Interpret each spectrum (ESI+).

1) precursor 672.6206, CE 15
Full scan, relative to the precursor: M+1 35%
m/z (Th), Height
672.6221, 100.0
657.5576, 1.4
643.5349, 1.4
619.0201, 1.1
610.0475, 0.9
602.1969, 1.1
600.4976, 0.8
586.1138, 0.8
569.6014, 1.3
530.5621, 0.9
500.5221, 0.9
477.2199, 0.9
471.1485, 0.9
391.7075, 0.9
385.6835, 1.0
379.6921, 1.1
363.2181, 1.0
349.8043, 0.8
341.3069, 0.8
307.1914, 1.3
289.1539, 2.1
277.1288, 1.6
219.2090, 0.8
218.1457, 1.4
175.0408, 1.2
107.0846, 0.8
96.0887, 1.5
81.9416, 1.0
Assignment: Tentative composition C42H83NNaO3+. Another ion of the same compound would help confirm this. Elutes at 13.4 min.

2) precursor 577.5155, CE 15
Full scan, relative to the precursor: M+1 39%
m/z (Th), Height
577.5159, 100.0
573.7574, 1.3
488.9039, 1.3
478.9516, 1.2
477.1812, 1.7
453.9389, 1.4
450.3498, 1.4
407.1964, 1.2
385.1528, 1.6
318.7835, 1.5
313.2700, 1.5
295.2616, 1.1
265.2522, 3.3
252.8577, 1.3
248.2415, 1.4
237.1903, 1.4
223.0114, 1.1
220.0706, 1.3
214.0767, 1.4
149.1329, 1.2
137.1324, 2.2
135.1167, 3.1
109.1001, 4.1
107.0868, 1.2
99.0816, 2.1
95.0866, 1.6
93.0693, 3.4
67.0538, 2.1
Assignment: Tentative composition C37H69O4+. A better scan would help confirm this. Elutes at 13.4 min.

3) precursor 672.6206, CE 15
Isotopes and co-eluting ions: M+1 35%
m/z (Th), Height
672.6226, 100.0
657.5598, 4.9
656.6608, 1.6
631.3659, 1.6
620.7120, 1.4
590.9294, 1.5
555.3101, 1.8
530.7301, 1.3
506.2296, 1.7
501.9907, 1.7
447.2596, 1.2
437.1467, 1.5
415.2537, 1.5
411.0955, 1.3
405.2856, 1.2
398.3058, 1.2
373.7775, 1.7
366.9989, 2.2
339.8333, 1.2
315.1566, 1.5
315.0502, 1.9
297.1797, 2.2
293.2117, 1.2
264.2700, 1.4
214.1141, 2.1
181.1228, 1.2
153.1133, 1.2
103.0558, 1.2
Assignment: Tentative composition C42H83NNaO3+. Another ion of the same compound would help confirm this. Elutes at 13.4 min.

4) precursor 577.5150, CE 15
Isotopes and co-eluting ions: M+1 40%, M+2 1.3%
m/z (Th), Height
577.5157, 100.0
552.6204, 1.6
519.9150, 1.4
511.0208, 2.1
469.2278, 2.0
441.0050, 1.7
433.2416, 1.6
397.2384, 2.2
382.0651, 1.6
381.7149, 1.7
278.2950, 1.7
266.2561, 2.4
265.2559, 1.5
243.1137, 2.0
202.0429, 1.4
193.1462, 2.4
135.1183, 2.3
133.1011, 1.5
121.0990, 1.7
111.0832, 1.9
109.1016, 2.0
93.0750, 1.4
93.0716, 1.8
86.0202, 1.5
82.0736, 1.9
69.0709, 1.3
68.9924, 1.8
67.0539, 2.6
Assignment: Composition C37H69O4+; not identified further. A better scan would help confirm this. Elutes at 13.4 min.

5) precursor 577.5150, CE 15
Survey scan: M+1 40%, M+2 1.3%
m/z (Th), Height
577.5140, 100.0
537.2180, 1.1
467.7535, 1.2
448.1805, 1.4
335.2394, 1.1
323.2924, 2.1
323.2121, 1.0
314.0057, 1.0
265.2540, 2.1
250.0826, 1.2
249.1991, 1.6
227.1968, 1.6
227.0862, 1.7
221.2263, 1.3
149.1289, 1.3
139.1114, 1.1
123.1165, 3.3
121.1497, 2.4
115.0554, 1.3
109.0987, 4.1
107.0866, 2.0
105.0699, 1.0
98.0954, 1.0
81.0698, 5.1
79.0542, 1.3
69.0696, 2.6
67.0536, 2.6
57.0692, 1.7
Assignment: Tentative composition C37H69O4+. A better scan would help confirm this. Elutes at 13.4 min.

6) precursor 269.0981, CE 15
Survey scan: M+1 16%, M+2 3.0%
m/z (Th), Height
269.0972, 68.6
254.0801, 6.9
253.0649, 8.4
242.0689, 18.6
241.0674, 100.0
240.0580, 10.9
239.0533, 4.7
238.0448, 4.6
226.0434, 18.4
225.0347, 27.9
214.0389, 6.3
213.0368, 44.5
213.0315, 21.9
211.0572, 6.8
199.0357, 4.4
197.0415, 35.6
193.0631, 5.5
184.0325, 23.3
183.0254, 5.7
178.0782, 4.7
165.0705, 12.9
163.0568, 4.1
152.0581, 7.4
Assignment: 2,4-Diethyl-thioxanthen-9-one, CCc1cc(CC)c2sc3ccccc3c(=O)c2c1; C17H16OS, [M+H]+. No standard was run. A better scan would help confirm this. Elutes at 13.4 min.
Peak assignments: m/z 269.0972 C17H17OS+ precursor; m/z 253.0649 C16H13OS+ loss of CH4; m/z 241.0674 C15H13OS+ loss of C2H4; m/z 239.0533 C15H11OS+ loss of C2H6; m/z 225.0347 C14H9OS+ loss of C3H8; m/z 213.0368 C13H9OS+ loss of C4H8; m/z 211.0572 C14H11S+ loss of C3H6O; m/z 197.0415 C13H9S+ loss of C4H8O; m/z 193.0631 C14H9O+ loss of C3H8S; m/z 183.0254 C12H7S+ loss of C5H10O; m/z 165.0705 C13H9+; m/z 163.0568 C10H11S+
Candidates for C17H16OS [M+H]+, with the chance of each: 0.93 2,4-Diethyl-thioxanthen-9-one, CCc1cc(CC)c2sc3ccccc3c(=O)c2c1; 0.07 other

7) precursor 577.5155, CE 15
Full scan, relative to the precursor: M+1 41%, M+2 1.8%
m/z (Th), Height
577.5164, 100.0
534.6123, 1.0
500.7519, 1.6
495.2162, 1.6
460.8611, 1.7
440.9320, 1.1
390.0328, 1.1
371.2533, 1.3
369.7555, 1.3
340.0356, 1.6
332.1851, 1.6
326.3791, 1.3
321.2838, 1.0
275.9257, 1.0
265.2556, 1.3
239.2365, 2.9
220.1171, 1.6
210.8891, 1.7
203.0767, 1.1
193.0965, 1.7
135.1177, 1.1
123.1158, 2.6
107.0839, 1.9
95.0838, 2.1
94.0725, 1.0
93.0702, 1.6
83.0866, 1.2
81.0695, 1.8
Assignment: Composition C37H69O4+; not identified further. A better scan would help confirm this. Elutes at 13.5 min.

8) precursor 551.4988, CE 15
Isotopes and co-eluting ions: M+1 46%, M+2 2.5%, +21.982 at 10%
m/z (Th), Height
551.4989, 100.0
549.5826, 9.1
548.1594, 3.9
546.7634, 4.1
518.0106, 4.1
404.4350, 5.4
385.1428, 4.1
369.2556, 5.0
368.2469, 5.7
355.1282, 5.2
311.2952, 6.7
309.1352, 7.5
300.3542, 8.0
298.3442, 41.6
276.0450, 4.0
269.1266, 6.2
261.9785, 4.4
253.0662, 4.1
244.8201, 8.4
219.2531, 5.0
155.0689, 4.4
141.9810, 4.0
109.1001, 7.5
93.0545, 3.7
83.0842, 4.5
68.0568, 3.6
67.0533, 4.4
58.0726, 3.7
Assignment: No confident match or formula. Elutes at 13.5 min.

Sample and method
MS platform: Waters SYNAPT G2-S
